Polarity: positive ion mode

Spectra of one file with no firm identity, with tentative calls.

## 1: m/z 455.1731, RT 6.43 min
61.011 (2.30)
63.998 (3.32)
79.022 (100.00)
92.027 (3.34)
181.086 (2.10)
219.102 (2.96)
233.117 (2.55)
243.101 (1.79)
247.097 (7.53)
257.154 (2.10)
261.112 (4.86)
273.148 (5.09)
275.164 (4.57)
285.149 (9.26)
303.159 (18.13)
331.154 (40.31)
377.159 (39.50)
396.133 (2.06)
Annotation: Formula candidates: C22H31O8S+ 0.81. The first would be C22H30O8S as [M+H]+.

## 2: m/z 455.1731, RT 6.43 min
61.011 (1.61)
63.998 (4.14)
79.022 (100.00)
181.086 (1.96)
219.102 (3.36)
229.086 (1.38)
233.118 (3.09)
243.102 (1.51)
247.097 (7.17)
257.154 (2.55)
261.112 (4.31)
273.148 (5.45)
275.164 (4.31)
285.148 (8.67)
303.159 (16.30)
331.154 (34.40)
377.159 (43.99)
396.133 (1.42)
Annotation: Formula candidates: C22H31O8S+ 0.75. The first would be C22H30O8S as [M+H]+. If C22H31O8S+: fragment formulas: 377.159 C20H25O7+, 79.022 C2H7OS+.

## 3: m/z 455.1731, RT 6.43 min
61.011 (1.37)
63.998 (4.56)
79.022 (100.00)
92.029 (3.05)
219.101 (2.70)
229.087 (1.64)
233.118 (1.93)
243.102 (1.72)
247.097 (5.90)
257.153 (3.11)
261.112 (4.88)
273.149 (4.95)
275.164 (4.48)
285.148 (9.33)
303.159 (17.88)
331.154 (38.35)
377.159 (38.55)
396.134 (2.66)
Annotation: Formula candidates: C22H31O8S+ 0.37.

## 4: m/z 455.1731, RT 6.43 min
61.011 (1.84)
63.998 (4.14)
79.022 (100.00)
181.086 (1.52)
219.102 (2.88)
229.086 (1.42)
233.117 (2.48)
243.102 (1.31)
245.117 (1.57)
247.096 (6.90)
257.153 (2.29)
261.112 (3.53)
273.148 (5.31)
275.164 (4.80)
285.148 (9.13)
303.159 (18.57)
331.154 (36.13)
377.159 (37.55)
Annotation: Formula candidates: C22H31O8S+ 0.78. The first would be C22H30O8S as [M+H]+. If C22H31O8S+: fragments: 377.159 C20H25O7+, 331.154 C19H23O5+, 303.159 C18H23O4+, 285.148 C18H21O3+, 247.096 C14H15O4+, 79.022 C2H7OS+.

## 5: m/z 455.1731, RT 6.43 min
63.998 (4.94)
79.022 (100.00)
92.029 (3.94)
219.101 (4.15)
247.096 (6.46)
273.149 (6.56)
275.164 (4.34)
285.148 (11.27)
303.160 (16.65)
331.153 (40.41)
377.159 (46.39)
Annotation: Formula candidates: C22H31O8S+ 0.81. The first would be C22H30O8S as [M+H]+.

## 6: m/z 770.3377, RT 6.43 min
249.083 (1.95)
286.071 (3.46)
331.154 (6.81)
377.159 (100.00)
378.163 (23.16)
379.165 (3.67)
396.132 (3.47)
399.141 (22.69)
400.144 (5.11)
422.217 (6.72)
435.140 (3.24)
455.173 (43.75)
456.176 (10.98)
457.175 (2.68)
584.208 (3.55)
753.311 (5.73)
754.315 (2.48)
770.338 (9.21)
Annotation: Ion formula probably C40H45N9NaO6+.

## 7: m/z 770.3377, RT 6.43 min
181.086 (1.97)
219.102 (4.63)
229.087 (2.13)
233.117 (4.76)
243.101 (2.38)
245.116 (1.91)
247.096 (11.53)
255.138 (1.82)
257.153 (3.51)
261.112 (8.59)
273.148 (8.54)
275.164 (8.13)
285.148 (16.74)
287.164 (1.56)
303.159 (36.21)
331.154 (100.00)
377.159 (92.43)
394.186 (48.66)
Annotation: Ion formula probably C40H52NO14+.

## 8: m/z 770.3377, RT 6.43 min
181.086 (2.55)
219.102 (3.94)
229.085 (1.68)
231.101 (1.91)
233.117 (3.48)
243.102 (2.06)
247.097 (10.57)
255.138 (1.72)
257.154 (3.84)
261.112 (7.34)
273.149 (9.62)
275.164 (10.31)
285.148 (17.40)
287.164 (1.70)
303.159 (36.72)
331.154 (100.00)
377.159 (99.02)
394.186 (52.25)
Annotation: Ion formula probably C40H52NO14+.

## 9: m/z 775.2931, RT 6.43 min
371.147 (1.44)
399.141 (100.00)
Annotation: Ion formula probably C40H48NaO14+.

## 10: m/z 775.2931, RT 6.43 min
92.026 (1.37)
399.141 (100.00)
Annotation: Ion formula probably C40H48NaO14+.

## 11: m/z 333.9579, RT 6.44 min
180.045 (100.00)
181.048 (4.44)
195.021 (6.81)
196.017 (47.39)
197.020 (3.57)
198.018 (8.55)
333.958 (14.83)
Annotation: Likely inorganic or metal-containing ion. This scan alone may not settle the call.

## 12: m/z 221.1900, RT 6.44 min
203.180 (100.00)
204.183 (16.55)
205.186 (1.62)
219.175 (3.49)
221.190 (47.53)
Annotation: Losses from the precursor: H2O to 203.180. C15H25O+; most likely C15H24O as [M+H]+. No structure assigned.

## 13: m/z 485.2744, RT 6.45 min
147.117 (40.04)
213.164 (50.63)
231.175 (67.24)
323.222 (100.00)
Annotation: Losses from the precursor: C6H10O5 to 323.222. C25H41O9+; most likely C25H40O9 as [M+H]+. No structure assigned.

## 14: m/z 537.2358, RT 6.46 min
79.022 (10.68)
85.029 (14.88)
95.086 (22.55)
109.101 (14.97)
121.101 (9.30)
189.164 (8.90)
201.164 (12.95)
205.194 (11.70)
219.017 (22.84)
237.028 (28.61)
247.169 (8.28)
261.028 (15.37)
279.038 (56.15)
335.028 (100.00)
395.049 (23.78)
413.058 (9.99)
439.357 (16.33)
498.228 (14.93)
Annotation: By mass alone: 121.101 C9H13+, 109.101 C8H13+, 95.086 C7H11+, 85.029 C4H5O2+.

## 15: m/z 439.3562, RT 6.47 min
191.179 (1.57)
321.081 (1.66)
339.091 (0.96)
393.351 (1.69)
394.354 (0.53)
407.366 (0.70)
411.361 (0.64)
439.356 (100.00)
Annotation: Losses from the precursor: CO to 411.361, CH2O2 to 393.351. C30H47O2+; most likely C30H46O2 as [M+H]+. No structure assigned. Class: Prenol lipids.

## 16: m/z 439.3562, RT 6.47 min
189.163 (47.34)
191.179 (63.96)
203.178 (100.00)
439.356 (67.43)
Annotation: Ion formula C30H47O2+; adduct and structure open. Class: Prenol lipids.
Ranked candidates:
Oleanolic acid, CC1(C)CCC2(C(=O)O)CCC3(C)C(=CCC4C5(C)CCC(O)C(C)(C)C5CCC43C)C2C1 as [M+H-H2O]+: 0.07
CC1(C)CCC2(C(=O)O)CCC3(C)C(=CCC4C5(C)CC=CC(C)(C)C5CCC43C)C2C1 as [M+H]+: 0.05
Ursolic acid (Malol), CC1CC(C(=O)O)C2CCC3(C)C(=CCC4C5(C)CCC(O)C(C)(C)C5CCC43C)C2C1C as [M+H-H2O]+: 0.05
Dulcioic acid, CC1C(C(=O)O)CCC2(C)CCC3(C)C(=CCC4C5(C)CCC(O)C(C)(C)C5CCC43C)C12 as [M+H-H2O]+: 0.05
Maprounic acid b805169k075, CC1CCC2(C)CCC3(C)C(=CCC4C5(C)CCC(O)C(C)(C)C5CCC43C)C2C1C(=O)O as [M+H-H2O]+: 0.04
none of these: 0.74

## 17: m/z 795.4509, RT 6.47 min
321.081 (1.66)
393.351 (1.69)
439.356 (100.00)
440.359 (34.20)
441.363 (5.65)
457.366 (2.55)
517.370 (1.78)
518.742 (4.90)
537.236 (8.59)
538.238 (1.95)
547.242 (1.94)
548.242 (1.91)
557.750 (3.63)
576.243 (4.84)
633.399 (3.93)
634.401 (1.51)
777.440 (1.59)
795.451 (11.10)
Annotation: [M+H]+ of C42H66O14; probably Zingibroside R1, CC1(C)CCC2(C(=O)O)CCC3(C)C(=CCC4C5(C)CCC(OC6OC(C(=O)O)C(O)C(O)C6OC6OC(CO)C(O)C(O)C6O)C(C)(C)C5CCC43C)C2C1 or a near isomer.
Ranked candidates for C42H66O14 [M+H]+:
Wedelin, CC1(C)CCC2(C(=O)OC3OC(CO)C(O)C(O)C3O)CCC3(C)C(=CCC4C5(C)CCC(OC6OC(C(=O)O)C(O)C(O)C6O)C(C)(C)C5CCC43C)C2C1: 0.22
Zingibroside R1, CC1(C)CCC2(C(=O)O)CCC3(C)C(=CCC4C5(C)CCC(OC6OC(C(=O)O)C(O)C(O)C6OC6OC(CO)C(O)C(O)C6O)C(C)(C)C5CCC43C)C2C1: 0.11
CC1(C)CCC2(C(=O)O)CCC3(C)C(=CCC4C5(C)CCC(OC6OC(C(=O)O)C(O)C(OC7OC(CO)C(O)C(O)C7O)C6O)C(C)(C)C5CCC43C)C2C1: 0.07
none of these: 0.60

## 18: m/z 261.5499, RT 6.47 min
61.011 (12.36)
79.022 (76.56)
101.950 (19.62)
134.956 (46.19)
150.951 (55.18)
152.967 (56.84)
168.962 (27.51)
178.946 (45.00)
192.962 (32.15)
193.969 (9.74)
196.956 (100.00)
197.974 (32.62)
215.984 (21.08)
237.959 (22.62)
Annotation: Likely inorganic or metal-containing ion.

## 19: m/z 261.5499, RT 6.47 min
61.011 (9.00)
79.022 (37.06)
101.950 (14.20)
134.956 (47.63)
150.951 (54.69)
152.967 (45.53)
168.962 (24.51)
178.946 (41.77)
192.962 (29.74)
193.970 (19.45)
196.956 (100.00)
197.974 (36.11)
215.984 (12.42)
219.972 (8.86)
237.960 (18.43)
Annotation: Likely inorganic or metal-containing ion.

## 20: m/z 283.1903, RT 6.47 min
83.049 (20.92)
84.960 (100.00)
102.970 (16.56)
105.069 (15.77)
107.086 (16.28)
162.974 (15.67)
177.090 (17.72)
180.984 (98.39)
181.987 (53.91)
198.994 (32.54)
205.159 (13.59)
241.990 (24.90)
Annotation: By mass alone: 107.086 C8H11+, 105.069 C8H9+, 83.049 C5H7O+.

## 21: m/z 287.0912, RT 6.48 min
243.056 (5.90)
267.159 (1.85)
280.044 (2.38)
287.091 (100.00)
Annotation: Ion formula C16H15O5+; adduct and structure open. This scan alone may not settle the call.

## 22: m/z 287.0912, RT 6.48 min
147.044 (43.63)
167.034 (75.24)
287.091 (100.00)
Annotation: Peaks explained: 167.034 C8H7O4+, 147.044 C9H7O2+. Likely Sakuranetin, COc1cc(O)c2c(c1)OC(c1ccc(O)cc1)CC2=O (C16H14O5, [M+H]+). Class: Flavonoids.
Ranked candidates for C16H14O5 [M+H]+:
Sakuranetin, COc1cc(O)c2c(c1)OC(c1ccc(O)cc1)CC2=O: 0.74
Helichrysetin, COc1cc(O)cc(O)c1C(=O)C=Cc1ccc(O)cc1: 0.04
none of these: 0.22

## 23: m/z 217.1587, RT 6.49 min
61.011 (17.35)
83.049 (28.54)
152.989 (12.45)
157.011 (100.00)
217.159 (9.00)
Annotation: Ion formula C15H21O+; adduct and structure open. Another ion of the same compound would help confirm this. Some main peaks are unassigned, so the spectrum may be mixed.

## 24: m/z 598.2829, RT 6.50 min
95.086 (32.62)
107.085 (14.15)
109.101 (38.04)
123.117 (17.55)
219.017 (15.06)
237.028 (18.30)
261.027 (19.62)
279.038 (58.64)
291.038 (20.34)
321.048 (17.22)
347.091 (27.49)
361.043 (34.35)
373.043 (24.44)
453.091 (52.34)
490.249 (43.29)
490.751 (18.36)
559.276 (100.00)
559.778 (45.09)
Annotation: By mass alone: 123.117 C9H15+, 109.101 C8H13+, 107.085 C8H11+, 95.086 C7H11+.

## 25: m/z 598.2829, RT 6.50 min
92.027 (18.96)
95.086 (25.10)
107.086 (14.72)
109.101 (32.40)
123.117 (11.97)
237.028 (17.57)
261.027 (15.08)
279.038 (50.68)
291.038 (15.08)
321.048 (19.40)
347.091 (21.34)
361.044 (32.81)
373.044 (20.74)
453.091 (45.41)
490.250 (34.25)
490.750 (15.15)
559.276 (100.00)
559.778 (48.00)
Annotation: By mass alone: 123.117 C9H15+, 109.101 C8H13+, 107.086 C8H11+, 95.086 C7H11+.
